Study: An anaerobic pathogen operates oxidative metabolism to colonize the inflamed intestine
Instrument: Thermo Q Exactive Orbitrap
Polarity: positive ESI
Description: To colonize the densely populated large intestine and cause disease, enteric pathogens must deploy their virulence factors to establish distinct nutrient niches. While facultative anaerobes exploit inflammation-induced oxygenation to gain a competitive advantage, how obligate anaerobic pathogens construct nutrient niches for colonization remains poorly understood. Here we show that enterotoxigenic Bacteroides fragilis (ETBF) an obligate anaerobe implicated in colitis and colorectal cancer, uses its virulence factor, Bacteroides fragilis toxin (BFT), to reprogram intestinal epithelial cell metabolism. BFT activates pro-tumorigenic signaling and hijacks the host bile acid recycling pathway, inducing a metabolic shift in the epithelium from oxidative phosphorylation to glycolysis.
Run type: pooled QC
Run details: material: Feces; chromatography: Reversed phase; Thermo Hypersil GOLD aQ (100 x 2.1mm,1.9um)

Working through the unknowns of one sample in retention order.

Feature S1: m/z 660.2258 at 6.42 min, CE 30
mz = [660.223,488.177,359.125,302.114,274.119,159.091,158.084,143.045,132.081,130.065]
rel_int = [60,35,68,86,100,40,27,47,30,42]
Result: Low-mass fragments fit 159.091 C10H11N2+, 143.045 C5H7N2O3+, 132.081 C9H10N+, 130.065 C9H8N+. Formula candidates: C28H34N7O12+ 0.41. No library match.

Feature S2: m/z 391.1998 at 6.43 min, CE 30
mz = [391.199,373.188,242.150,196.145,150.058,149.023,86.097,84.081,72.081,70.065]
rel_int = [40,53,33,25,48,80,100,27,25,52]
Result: Mass differences fit H2O to 373.188. Low-mass fragments fit 86.097 C5H12N+, 84.081 C5H10N+, 72.081 C4H10N+, 70.065 C4H8N+. Formula: undetermined. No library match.

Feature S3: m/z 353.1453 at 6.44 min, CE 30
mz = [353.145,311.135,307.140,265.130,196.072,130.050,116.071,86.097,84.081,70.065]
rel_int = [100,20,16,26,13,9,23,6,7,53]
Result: Tentative composition C15H21N4O6+.
Peak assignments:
- 70.065 C4H8N+
- 84.081 C5H10N+
- 86.097 C5H12N+
- 116.071 C5H10NO2+
- 130.050 C5H8NO3+
- 196.072 C8H10N3O3+ loss of C7H11NO3
- 265.130 C12H17N4O3+ loss of C3H4O3
- 307.140 C14H19N4O4+ loss of CH2O2
- 311.135 C13H19N4O5+ loss of C2H2O
- 353.145 C15H21N4O6+ (precursor)

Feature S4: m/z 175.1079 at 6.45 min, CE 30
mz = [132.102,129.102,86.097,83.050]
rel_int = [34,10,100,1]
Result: Tentatively 2-(carbamoylamino)-3-methylpentanoic acid, CCC(C)C(NC(N)=O)C(=O)O or a related isomer (C7H14N2O3, [M+H]+).
Chance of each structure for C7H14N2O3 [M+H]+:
- 2-(carbamoylamino)-3-methylpentanoic acid, CCC(C)C(NC(N)=O)C(=O)O 40%
- CC(C)CC(NC(N)=O)C(=O)O 4%
- other 56%
Peak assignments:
- 86.097 C5H12N+ loss of C2H3NO3
- 129.102 C6H13N2O+ loss of CH2O2
- 132.102 C6H14NO2+ loss of HNCO

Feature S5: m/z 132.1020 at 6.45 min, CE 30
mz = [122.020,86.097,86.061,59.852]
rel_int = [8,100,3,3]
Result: Ion formula C6H14NO2+; adduct and structure open. Likely class: Carboxylic acids and derivatives. Possibly formed in the source.
Peak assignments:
- 86.097 C5H12N+ loss of CH2O2

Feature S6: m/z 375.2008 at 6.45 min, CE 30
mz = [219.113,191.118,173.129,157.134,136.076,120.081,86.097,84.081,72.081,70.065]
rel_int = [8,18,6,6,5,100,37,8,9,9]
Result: Low-mass fragments fit 173.129 C8H17N2O2+, 157.134 C8H17N2O+, 120.081 C8H10N+, 86.097 C5H12N+, 84.081 C5H10N+, 72.081 C4H10N+, 70.065 C4H8N+. Formula: undetermined. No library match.

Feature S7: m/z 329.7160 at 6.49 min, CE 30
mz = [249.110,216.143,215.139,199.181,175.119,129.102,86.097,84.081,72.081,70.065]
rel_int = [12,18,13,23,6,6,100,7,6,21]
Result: Low-mass fragments fit 129.102 C6H13N2O+, 86.097 C5H12N+, 84.081 C5H10N+, 72.081 C4H10N+, 70.065 C4H8N+. Formula: undetermined. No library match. The spectrum may be mixed.

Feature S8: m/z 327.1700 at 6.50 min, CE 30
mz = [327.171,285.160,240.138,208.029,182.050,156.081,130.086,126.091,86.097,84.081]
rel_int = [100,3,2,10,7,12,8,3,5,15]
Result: Tentative composition C19H23N2O3+.
Peak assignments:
- 84.081 C5H10N+
- 86.097 C5H12N+
- 126.091 C7H12NO+
- 130.086 C6H12NO2+ loss of C13H11NO
- 156.081 C11H10N+ loss of C8H13NO3
- 240.138 C16H18NO+ loss of C3H5NO2
- 285.160 C17H21N2O2+ loss of C2H2O
- 327.171 C19H23N2O3+ (precursor)

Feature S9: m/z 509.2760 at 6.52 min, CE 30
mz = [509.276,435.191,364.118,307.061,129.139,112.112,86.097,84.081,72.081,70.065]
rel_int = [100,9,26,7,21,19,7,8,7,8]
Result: C28H37N4O5+; most likely C28H36N4O5 as [M+H]+. No structure assigned. This scan alone may not settle the call.
Peak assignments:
- 70.065 C4H8N+
- 72.081 C4H10N+
- 84.081 C5H10N+
- 86.097 C5H12N+
- 112.112 C7H14N+
- 129.139 C7H17N2+
- 307.061 C18H11O5+
- 364.118 C21H18NO5+ loss of C7H19N3
- 435.191 C25H27N2O5+ loss of C3H10N2
- 509.276 C28H37N4O5+ (precursor)

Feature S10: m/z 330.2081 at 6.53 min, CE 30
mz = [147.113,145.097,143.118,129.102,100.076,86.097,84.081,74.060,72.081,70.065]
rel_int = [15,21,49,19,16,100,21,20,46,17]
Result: Low-mass fragments fit 129.102 C6H13N2O+, 86.097 C5H12N+, 84.081 C5H10N+, 74.060 C3H8NO+, 72.081 C4H10N+, 70.065 C4H8N+. Formula: undetermined. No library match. The spectrum may be mixed.

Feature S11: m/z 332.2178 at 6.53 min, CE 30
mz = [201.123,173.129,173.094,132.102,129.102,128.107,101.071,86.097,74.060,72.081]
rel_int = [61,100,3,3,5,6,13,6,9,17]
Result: C15H30N3O5+; most likely C15H29N3O5 as [M+H]+. No structure assigned.
Chance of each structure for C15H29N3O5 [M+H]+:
- Thr-Val-Leu, CC(C)CC(NC(=O)C(NC(=O)C(N)C(C)O)C(C)C)C(=O)O 20%
- Thr-Val-Ile, CCC(C)C(NC(=O)C(NC(=O)C(N)C(C)O)C(C)C)C(=O)O 14%
- other 66%
Peak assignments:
- 72.081 C4H10N+
- 74.060 C3H8NO+
- 86.097 C5H12N+
- 101.071 C4H9N2O+
- 128.107 C7H14NO+
- 129.102 C6H13N2O+
- 173.129 C8H17N2O2+ loss of C7H13NO3
- 201.123 C9H17N2O3+ loss of C6H13NO2

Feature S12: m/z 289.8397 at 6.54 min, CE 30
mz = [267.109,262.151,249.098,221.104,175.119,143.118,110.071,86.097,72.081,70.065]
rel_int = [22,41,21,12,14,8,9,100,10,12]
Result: Low-mass fragments fit 86.097 C5H12N+, 72.081 C4H10N+, 70.065 C4H8N+. Formula: undetermined. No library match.

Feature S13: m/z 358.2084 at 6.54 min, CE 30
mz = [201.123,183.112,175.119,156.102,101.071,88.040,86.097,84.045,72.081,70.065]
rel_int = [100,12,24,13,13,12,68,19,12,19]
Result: Tentative composition C15H28N5O5+. The call may need more than this one scan.
Peak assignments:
- 70.065 C4H8N+
- 72.081 C4H10N+
- 84.045 C4H6NO+
- 86.097 C5H12N+
- 88.040 C3H6NO2+
- 101.071 C4H9N2O+
- 156.102 C8H14NO2+
- 175.119 C6H15N4O2+ loss of C9H13NO3
- 183.112 C9H15N2O2+ loss of C6H13N3O3
- 201.123 C9H17N2O3+ loss of C6H11N3O2

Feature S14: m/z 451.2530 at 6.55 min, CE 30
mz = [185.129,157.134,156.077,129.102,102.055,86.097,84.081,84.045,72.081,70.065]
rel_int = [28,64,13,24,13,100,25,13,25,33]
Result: Low-mass fragments fit 157.134 C8H17N2O+, 156.077 C6H10N3O2+, 129.102 C6H13N2O+, 102.055 C4H8NO2+, 86.097 C5H12N+, 84.081 C5H10N+, 84.045 C4H6NO+, 72.081 C4H10N+, 70.065 C4H8N+. Formula candidates: C20H36N4NaO6+ 0.09. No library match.

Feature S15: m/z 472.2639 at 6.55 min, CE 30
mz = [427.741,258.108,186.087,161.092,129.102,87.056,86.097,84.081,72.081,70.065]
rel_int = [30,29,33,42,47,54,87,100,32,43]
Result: Low-mass fragments fit 161.092 C6H13N2O3+, 129.102 C6H13N2O+, 87.056 C3H7N2O+, 86.097 C5H12N+, 84.081 C5H10N+, 72.081 C4H10N+, 70.065 C4H8N+. Formula: undetermined. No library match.

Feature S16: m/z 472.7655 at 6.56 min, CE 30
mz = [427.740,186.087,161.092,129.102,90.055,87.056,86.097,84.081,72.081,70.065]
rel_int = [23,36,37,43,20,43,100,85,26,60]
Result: Low-mass fragments fit 161.092 C6H13N2O3+, 129.102 C6H13N2O+, 90.055 C3H8NO2+, 87.056 C3H7N2O+, 86.097 C5H12N+, 84.081 C5H10N+, 72.081 C4H10N+, 70.065 C4H8N+. Formula: undetermined. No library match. The spectrum may be mixed.

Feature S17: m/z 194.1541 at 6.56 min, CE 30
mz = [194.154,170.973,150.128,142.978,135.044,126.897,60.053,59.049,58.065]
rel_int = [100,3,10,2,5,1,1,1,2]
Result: Tentative composition C12H20NO+.
Peak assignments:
- 58.065 C3H8N+ loss of C9H12O
- 59.049 C3H7O+ loss of C9H13N
- 150.128 C10H16N+ loss of C2H4O
- 194.154 C12H20NO+ (precursor)

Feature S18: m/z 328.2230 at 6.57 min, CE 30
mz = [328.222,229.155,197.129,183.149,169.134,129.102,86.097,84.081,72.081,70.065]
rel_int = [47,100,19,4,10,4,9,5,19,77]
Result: Tentatively Diprotin B, CC(C)CC(NC(=O)C1CCCN1C(=O)C(N)C(C)C)C(=O)O or a related isomer (C16H29N3O4, [M+H]+).
Chance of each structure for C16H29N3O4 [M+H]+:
- Diprotin B, CC(C)CC(NC(=O)C1CCCN1C(=O)C(N)C(C)C)C(=O)O 30%
- CCC(C)C(NC(=O)C1CCCN1C(=O)C(N)C(C)C)C(=O)O 11%
- other 59%
Peak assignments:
- 70.065 C4H8N+
- 72.081 C4H10N+
- 84.081 C5H10N+
- 86.097 C5H12N+
- 129.102 C6H13N2O+ loss of C10H17NO3
- 169.134 C9H17N2O+ loss of C7H13NO3
- 197.129 C10H17N2O2+ loss of C6H13NO2
- 229.155 C11H21N2O3+ loss of C5H9NO
- 328.222 C16H30N3O4+ (precursor)

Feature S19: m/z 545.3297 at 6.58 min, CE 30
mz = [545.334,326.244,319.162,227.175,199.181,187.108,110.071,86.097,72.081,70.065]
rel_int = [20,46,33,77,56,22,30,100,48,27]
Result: Tentative composition C24H45N6O8+.
Peak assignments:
- 70.065 C4H8N+
- 72.081 C4H10N+
- 86.097 C5H12N+
- 110.071 C5H8N3+
- 187.108 C8H15N2O3+
- 199.181 C11H23N2O+
- 227.175 C12H23N2O2+
- 319.162 C12H23N4O6+
- 326.244 C17H32N3O3+
- 545.334 C24H45N6O8+ (precursor)

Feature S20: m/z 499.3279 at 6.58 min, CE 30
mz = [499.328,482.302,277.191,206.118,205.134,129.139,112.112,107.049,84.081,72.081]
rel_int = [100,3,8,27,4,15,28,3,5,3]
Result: Tentatively O=C(CCc1ccccc1O)NCCCNCCCCNCCCNC(=O)CCc1ccccc1O or a related isomer (C28H42N4O4, [M+H]+).
Chance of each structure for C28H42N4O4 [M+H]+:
- O=C(CCc1ccccc1O)NCCCNCCCCNCCCNC(=O)CCc1ccccc1O 17%
- NCCCNCCCCN(CCCNC(=O)CCc1ccc(O)cc1)C(=O)CCc1ccc(O)cc1 (in silico) 7%
- O=C(CCc1ccc(O)cc1)NCCCNCCCCNCCCNC(=O)CCc1ccc(O)cc1 4%
- other 72%
Peak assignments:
- 72.081 C4H10N+
- 84.081 C5H10N+
- 107.049 C7H7O+
- 112.112 C7H14N+
- 129.139 C7H17N2+
- 205.134 C12H17N2O+
- 206.118 C12H16NO2+
- 277.191 C16H25N2O2+
- 482.302 C28H40N3O4+ loss of NH3
- 499.328 C28H43N4O4+ (precursor)

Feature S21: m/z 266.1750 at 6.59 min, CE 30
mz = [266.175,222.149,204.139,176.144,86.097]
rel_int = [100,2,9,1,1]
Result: Tentative composition C15H24NO3+.
Peak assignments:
- 86.097 C5H12N+ loss of C10H12O3
- 176.144 C12H18N+ loss of C3H6O3
- 204.139 C13H18NO+ loss of C2H6O2
- 222.149 C13H20NO2+ loss of C2H4O
- 266.175 C15H24NO3+ (precursor)

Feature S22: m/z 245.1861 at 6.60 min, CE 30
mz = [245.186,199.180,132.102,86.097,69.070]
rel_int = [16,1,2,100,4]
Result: Tentatively H-Leu-Ile-OH, CCC(C)C(NC(=O)C(N)CC(C)C)C(=O)O or a related isomer (C12H24N2O3, [M+H]+).
Chance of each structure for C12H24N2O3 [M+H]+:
- Isoleucylisoleucine, CCC(C)C(N)C(=O)NC(C(=O)O)C(C)CC 6%
- Leucylleucine, CC(C)CC(N)C(=O)NC(CC(C)C)C(=O)O 5%
- H-Leu-Ile-OH, CCC(C)C(NC(=O)C(N)CC(C)C)C(=O)O 5%
- H-Ile-Leu-OH, CCC(C)C(N)C(=O)NC(CC(C)C)C(=O)O 4%
- other 80%
Peak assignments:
- 69.070 C5H9+ loss of C7H16N2O3
- 86.097 C5H12N+ loss of C7H13NO3
- 245.186 C12H25N2O3+ (precursor)

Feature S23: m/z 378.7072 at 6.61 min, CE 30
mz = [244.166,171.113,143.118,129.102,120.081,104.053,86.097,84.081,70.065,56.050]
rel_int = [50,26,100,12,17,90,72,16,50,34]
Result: Low-mass fragments fit 171.113 C8H15N2O2+, 143.118 C7H15N2O+, 129.102 C6H13N2O+, 120.081 C8H10N+, 86.097 C5H12N+, 84.081 C5H10N+, 70.065 C4H8N+, 56.050 C3H6N+. Formula: undetermined. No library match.

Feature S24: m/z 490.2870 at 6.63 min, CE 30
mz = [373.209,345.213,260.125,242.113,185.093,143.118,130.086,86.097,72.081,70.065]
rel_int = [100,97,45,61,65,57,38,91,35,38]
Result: C21H40N5O8+; most likely C21H39N5O8 as [M+H]+. No structure assigned.
Peak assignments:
- 70.065 C4H8N+
- 72.081 C4H10N+
- 86.097 C5H12N+
- 130.086 C6H12NO2+
- 143.118 C7H15N2O+
- 185.093 C8H13N2O3+
- 242.113 C10H16N3O4+
- 260.125 C10H18N3O5+
- 345.213 C15H29N4O5+ loss of C6H11NO3
- 373.209 C16H29N4O6+ loss of C5H11NO2

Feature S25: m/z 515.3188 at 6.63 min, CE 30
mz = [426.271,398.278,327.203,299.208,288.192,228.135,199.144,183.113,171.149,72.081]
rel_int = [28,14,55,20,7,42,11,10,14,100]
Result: C23H43N6O7+; most likely C23H42N6O7 as [M+H]+. No structure assigned.
Chance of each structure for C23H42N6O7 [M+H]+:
- CC(NC(=O)C(NC(=O)C(C)NC(=O)CNC(=O)C(NC(=O)C(N)C(C)C)C(C)C)C(C)C)C(=O)O (in silico) 13%
- other 87%
Peak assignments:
- 72.081 C4H10N+
- 171.149 C9H19N2O+
- 183.113 C9H15N2O2+
- 199.144 C10H19N2O2+
- 228.135 C10H18N3O3+
- 288.192 C13H26N3O4+
- 299.208 C14H27N4O3+
- 327.203 C15H27N4O4+ loss of C8H16N2O3
- 426.271 C20H36N5O5+ loss of C3H7NO2

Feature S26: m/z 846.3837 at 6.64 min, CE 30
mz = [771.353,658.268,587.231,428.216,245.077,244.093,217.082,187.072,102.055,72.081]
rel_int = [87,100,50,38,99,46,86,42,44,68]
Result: Mass differences fit C2H5NO2 to 771.353. Low-mass fragments fit 102.055 C4H8NO2+, 72.081 C4H10N+. Formula: undetermined. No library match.

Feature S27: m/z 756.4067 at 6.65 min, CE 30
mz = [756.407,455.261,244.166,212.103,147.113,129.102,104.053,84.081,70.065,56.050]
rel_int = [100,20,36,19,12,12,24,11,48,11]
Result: Tentative composition C33H58N9O9S+.
Peak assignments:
- 56.050 C3H6N+
- 70.065 C4H8N+
- 84.081 C5H10N+
- 104.053 C4H10NS+
- 129.102 C6H13N2O+
- 147.113 C6H15N2O2+
- 244.166 C11H22N3O3+
- 756.407 C33H58N9O9S+ (precursor)

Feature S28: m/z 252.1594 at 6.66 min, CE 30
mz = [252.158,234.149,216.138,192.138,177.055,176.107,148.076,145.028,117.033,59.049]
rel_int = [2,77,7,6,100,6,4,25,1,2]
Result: Ion formula C14H22NO3+; adduct and structure open. This ion alone may not settle the call. Much of the strong signal is not assigned to this ion. The spectrum may be mixed.

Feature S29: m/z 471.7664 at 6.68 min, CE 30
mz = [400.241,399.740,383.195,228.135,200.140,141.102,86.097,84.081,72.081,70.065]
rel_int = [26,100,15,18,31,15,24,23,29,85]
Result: Low-mass fragments fit 141.102 C7H13N2O+, 86.097 C5H12N+, 84.081 C5H10N+, 72.081 C4H10N+, 70.065 C4H8N+. Formula: undetermined. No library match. The spectrum may be mixed.

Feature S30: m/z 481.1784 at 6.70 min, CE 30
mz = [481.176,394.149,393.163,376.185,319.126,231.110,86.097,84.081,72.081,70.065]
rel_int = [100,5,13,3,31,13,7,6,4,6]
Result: Mass differences fit C6H10O5 to 319.126. Low-mass fragments fit 86.097 C5H12N+, 84.081 C5H10N+, 72.081 C4H10N+, 70.065 C4H8N+. Formula: undetermined. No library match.
